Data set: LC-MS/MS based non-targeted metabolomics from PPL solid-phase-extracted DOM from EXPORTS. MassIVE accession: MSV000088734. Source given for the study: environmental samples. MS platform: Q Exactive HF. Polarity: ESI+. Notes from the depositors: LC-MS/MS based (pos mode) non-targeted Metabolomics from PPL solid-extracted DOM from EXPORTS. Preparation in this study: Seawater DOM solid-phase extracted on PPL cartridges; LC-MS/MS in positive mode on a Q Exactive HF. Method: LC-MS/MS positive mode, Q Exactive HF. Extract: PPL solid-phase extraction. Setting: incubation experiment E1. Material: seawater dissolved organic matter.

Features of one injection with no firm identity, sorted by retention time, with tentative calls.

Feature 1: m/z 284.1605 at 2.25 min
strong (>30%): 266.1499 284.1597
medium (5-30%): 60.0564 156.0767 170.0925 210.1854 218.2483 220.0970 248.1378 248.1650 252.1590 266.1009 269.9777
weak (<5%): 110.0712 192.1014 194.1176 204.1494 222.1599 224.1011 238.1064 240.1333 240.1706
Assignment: Precursor loses H2O to 266.1499, CO2 to 240.1706. Tentative formulas, best first: C13H22N3O4+ (score 0.83, explains 32%). Top candidate: [M+H]+ of C13H21N3O4. If C13H22N3O4+: fragments: 266.1499 C13H20N3O3+, 240.1706 C12H22N3O2+, 222.1599 C12H20N3O+, 220.0970 C12H14NO3+, 204.1494 C12H18N3+, 194.1176 C11H16NO2+, 170.0925 C7H12N3O2+, 156.0767 C6H10N3O2+, 110.0712 C5H8N3+.

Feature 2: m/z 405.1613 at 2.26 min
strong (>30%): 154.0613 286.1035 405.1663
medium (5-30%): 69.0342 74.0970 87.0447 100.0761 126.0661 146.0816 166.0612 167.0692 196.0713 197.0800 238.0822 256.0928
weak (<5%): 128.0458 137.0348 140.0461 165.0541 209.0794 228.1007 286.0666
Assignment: By mass alone: 166.0612 C7H8N3O2+, 154.0613 C6H8N3O2+, 146.0816 C6H12NO3+, 126.0661 C5H8N3O+, 100.0761 C5H10NO+, 87.0447 C4H7O2+, 74.0970 C4H12N+, 69.0342 C4H5O+. Tentative formulas, best first: C15H25N4O9+ (score 0.15, explains 91%).

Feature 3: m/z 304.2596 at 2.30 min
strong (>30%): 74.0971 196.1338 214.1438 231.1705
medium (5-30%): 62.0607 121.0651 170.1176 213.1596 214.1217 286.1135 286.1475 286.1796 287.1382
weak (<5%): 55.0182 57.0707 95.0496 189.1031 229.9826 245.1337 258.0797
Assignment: By mass alone: 74.0971 C4H12N+, 62.0607 C2H8NO+.

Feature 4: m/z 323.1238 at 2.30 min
strong (>30%): 277.1163 323.1228 [precursor]
medium (5-30%): 74.0971 [C4H12N+] 145.1013 [C11H13+] 147.0806 [C10H11O+] 159.0805 [C11H11O+] 173.0961 [C12H13O+] 175.0756 [C11H11O2+] 188.1072 [C12H14NO+] 189.0905 206.1176 [C12H16NO2+] 213.0909 [C14H13O2+] 217.0860 [C13H13O3+] 219.1000 231.1009 234.1122 259.1015 260.0920 [C14H14NO4+ (CH5NO2 lost)] 263.1016 273.1232 305.1107 305.1505
Assignment: Ion formula probably C15H19N2O6+. A better scan would help confirm this. Estimated probability 0.75.

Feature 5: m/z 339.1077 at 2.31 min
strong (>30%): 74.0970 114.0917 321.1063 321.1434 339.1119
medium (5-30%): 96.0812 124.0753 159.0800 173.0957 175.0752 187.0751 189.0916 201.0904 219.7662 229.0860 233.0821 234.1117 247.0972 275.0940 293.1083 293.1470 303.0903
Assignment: Ion formula C16H19O8+; adduct and structure open. A better scan would help confirm this.

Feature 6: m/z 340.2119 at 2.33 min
strong (>30%): 340.2129 [precursor]
medium (5-30%): 74.0971 [C4H12N+] 264.1600 [C15H22NO3+ (C3H8O2 lost)] 282.1704 [C15H24NO4+ (C3H6O lost)]
weak (<5%): 82.0656 [C5H8N+] 96.0812 [C6H10N+] 107.0862 [C8H11+] 114.0918 [C6H12NO+] 119.0859 [C9H11+] 164.1069 [C10H14NO+] 232.0965 248.0913 258.1134 262.1075 276.0886 276.1242 294.0987 304.0835 304.1190 322.0923 322.1251 322.2028 [C18H28NO4+ (H2O lost)]
Assignment: Ion formula probably C18H30NO5+. Estimated probability 0.76.

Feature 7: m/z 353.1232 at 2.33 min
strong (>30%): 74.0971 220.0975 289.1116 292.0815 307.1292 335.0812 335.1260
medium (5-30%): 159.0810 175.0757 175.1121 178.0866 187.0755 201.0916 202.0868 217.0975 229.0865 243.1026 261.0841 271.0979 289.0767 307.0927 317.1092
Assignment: By mass alone: 74.0971 C4H12N+.

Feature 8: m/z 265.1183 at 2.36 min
strong (>30%): 215.1179 247.1073 247.1438 265.1185 [precursor]
medium (5-30%): 119.0857 [C9H11+] 131.0857 [C10H11+] 145.0648 [C10H9O+] 145.1015 [C11H13+] 147.0808 [C10H11O+] 159.0806 [C11H11O+] 173.0962 [C12H13O+ (CH4N2O3 lost)] 175.0754 [C11H11O2+ (C2H6N2O2 lost)] 176.1073 [C11H14NO+ (C2H3NO3 lost)] 177.0916 [C11H13O2+ (C2H4N2O2 lost)] 191.0709 [C11H11O3+ (C2H6N2O lost)] 192.1021 [C11H14NO2+ (C2H3NO2 lost)] 201.0909 219.0646 219.1028 220.0963 229.1336 233.1285
Assignment: Ion formula C13H17N2O4+; adduct and structure open. Estimated probability 0.98.

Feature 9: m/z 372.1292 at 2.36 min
strong (>30%): 74.0971 [C4H12N+]
medium (5-30%): 57.0707 [C4H9+] 89.0603 [C4H9O2+] 248.0920 [C13H14NO4+] 308.1133 [C15H18NO6+ (CH2O2 + H2O lost)] 336.1092 [C16H18NO7+ (2 H2O lost)] 337.0897
weak (<5%): 98.0606 101.0598 [C5H9O2+] 147.0798 159.0804 [C11H11O+] 206.0816 [C11H12NO3+] 220.0982 [C12H14NO3+] 234.0789 236.0915 [C12H14NO4+] 244.0978 [C14H14NO3+] 245.0811 266.1024 [C13H16NO5+] 291.0868 292.1150 318.0969 319.1163
Assignment: Likely formula C16H21NO9 ([M+H]+, ion C16H22NO9+). Estimated probability 0.84.

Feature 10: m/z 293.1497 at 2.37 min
strong (>30%): 275.1391 [C15H19N2O3+ (H2O lost)] 293.1502 [precursor]
medium (5-30%): 105.0704 [C8H9+] 122.0599 [C7H8NO+] 124.0759 [C7H10NO+] 131.0858 [C10H11+] 133.1016 [C10H13+] 145.0647 [C10H9O+] 145.1013 [C11H13+] 159.0806 [C11H11O+] 161.0965 [C11H13O+] 173.0959 [C12H13O+] 175.0755 [C11H11O2+] 187.0744 201.0895 204.1022 [C12H14NO2+ (C3H7NO2 lost)] 205.0856 [C12H13O3+ (C3H8N2O lost)] 229.0874 [C14H13O3+ (CH8N2O lost)] 231.1123 247.1009 275.1015
weak (<5%): 147.0807 [C10H11O+]
Assignment: Likely formula C15H20N2O4 ([M+H]+, ion C15H21N2O4+). A better scan would help confirm this. Estimated probability 0.78.

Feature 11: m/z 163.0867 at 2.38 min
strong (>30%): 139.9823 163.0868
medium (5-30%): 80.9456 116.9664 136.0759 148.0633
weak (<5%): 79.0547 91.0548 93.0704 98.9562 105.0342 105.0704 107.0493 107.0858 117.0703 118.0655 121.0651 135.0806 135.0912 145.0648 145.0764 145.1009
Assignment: Ion formula probably C9H11N2O+.

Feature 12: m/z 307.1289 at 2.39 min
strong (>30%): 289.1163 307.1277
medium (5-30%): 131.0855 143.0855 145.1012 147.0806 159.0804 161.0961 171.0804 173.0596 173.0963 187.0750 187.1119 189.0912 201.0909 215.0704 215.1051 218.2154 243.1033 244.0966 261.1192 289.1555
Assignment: By mass alone: 171.0804 C12H11O+, 161.0961 C11H13O+, 147.0806 C10H11O+, 145.1012 C11H13+, 143.0855 C11H11+, 131.0855 C10H11+.

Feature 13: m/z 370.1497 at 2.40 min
strong (>30%): 74.0970 [C4H12N+]
medium (5-30%): 57.0706 [C4H9+] 232.0992 246.0785 260.0952 278.1041 [C14H16NO5+ (C3H8O3 lost)] 292.0834 [C14H14NO6+ (C3H10O2 lost)] 306.0977 [C15H16NO6+ (C2H8O2 lost)] 306.1343 [C16H20NO5+ (CH2O2 + H2O lost)] 324.1077 334.0936 352.1011 352.1401 [C17H22NO7+ (H2O lost)] 370.1520 [precursor]
weak (<5%): 69.0344 [C4H5O+] 152.0707 [C8H10NO2+] 166.0867 [C9H12NO2+] 176.1076 [C11H14NO+] 204.1010 217.0855 234.0777 [C12H12NO4+] 271.0974 [C16H15O4+ (CH9NO4 lost)]
Assignment: Ion formula probably C17H24NO8+. Estimated probability 0.60.

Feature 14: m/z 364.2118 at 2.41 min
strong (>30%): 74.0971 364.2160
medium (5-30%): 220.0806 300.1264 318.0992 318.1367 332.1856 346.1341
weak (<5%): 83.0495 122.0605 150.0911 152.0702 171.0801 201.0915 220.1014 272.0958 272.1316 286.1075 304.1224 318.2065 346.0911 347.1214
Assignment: Precursor loses CH4O to 332.1856, CH2O2 to 318.2065. By mass alone: 122.0605 C7H8NO+, 83.0495 C5H7O+, 74.0971 C4H12N+.

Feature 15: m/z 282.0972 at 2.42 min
strong (>30%): 190.0865 [C11H12NO2+ (C2H4O4 lost)] 218.0818 [C12H12NO3+ (CH2O2 + H2O lost)] 264.0864 282.0969 [precursor]
medium (5-30%): 74.0969 119.0859 [C9H11+] 121.1012 [C9H13+] 147.0806 [C10H11O+] 162.0911 [C10H12NO+] 192.1018 [C11H14NO2+ (C2H2O4 lost)] 194.0814 [C10H12NO3+ (C3H4O3 lost)] 204.1016 [C12H14NO2+ (CH2O4 lost)] 218.1193 222.0759 [C11H12NO4+ (C2H4O2 lost)] 236.0931 [C12H14NO4+ (CH2O2 lost)] 236.1288 236.1643 238.1794 246.0761 [C13H12NO4+ (2 H2O lost)] 250.1064 264.1235 264.1590
Assignment: Likely formula C13H15NO6 ([M+H]+, ion C13H16NO6+). Estimated probability 0.75.

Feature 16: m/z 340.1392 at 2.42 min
strong (>30%): 74.0971 [C4H12N+] 114.0918 [C6H12NO+] 209.1653 294.0977 [C14H16NO6+ (C2H6O lost)] 322.1287 [C16H20NO6+ (H2O lost)]
medium (5-30%): 57.0706 [C4H9+] 69.0706 [C5H9+] 96.0812 [C6H10N+] 110.0598 [C6H8NO+] 161.0964 [C11H13O+] 190.0861 [C11H12NO2+] 227.1742 232.0975 [C13H14NO3+] 248.0945 258.1119 276.0883 [C14H14NO5+ (C2H8O2 lost)] 276.1226 294.1344 [C15H20NO5+ (CH2O2 lost)] 304.1190 [C16H18NO5+ (2 H2O lost)] 322.0920 322.2479 340.1398 [precursor]
Assignment: Likely formula C16H21NO7 ([M+H]+, ion C16H22NO7+). Estimated probability 0.71.

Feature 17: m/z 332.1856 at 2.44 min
strong (>30%): 332.1855 [precursor]
medium (5-30%): 74.0970 [C4H12N+] 218.8426 227.1749
weak (<5%): 57.0705 [C4H9+] 60.0228 73.9487 81.0702 [C6H9+] 98.0600 [C5H8NO+] 107.0858 [C8H11+] 124.0762 [C7H10NO+] 156.0897 202.1438 [C10H20NO3+] 212.1101 223.0969 [C12H15O4+] 251.0925 286.1126 314.1057
Assignment: Ion formula probably C19H26NO4+. Estimated probability 0.81.

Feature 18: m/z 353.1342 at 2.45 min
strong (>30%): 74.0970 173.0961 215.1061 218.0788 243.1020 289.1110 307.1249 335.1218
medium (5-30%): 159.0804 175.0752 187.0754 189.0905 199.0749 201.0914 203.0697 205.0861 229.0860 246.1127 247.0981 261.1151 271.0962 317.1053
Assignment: By mass alone: 173.0961 C12H13O+, 74.0970 C4H12N+.

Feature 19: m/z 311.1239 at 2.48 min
strong (>30%): 74.0970 [C4H12N+] 107.0856 [C8H11+] 124.0758 [C7H10NO+] 133.1012 [C10H13+] 147.0802 [C10H11O+] 159.0808 [C11H11O+] 173.0960 [C12H13O+] 175.1118 [C12H15O+] 177.0904 191.0699 [C11H11O3+] 201.0907 [C13H13O2+] 204.1025 [C12H14NO2+] 205.0858 [C12H13O3+] 206.1175 [C12H16NO2+] 219.1017 [C13H15O3+ (CH4N2O3 lost)] 247.0990 248.0923 [C13H14NO4+ (CH5NO2 lost)] 265.1159 266.1025 [C13H16NO5+ (CH3NO lost)] 293.1101 293.1489 311.1209
Assignment: Likely formula C14H18N2O6 ([M+H]+, ion C14H19N2O6+). A better scan would help confirm this. Estimated probability 0.75.

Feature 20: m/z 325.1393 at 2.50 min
strong (>30%): 74.0973 [C4H12N+] 147.0805 [C10H11O+] 233.0786 250.1073 [C13H16NO4+ (C2H5NO2 lost)] 261.1208 262.1072 [C14H16NO4+ (CH5NO2 lost)] 279.1339 [C14H19N2O4+ (CH2O2 lost)] 307.1278 325.1394 [precursor]
medium (5-30%): 119.0859 [C9H11+] 124.0761 [C7H10NO+] 131.0859 [C10H11+] 145.1013 [C11H13+] 173.0963 [C12H13O+] 175.0749 [C11H11O2+] 187.0748 189.0910 [C12H13O2+] 191.1067 [C12H15O2+] 201.0917 [C13H13O2+] 215.1073 [C14H15O2+] 261.0766 [C14H13O5+ (CH8N2O lost)] 289.1125
Assignment: Ion formula C15H21N2O6+; adduct and structure open. Estimated probability 1.00.

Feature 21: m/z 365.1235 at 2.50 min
strong (>30%): 74.0969 157.1012 [C12H13+] 173.0963 [C12H13O+] 185.0965 [C13H13O+] 201.0913 [C13H13O2+] 213.0908 [C14H13O2+] 217.0862 [C13H13O3+] 218.9305 227.1072 [C15H15O2+] 229.0871 [C14H13O3+] 231.1029 [C14H15O3+] 245.0816 [C14H13O4+] 255.1013 273.0762 [C15H13O5+ (C3H8O3 lost)] 273.1132 [C16H17O4+ (C2H4O4 lost)] 301.1068 319.1243 347.1213 347.1623 365.1226 [precursor]
medium (5-30%): 241.0854 329.1060
Assignment: Ion formula probably C18H21O8+. Estimated probability 0.60.

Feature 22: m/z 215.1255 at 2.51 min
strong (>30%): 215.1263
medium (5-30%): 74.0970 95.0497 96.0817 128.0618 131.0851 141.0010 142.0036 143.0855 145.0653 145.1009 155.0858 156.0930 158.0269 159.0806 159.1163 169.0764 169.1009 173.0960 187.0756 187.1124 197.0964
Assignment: Ion formula C9H20NaO4+; adduct and structure open. Another ion of the same compound would help confirm this. Much of the strong signal is not assigned to this ion.
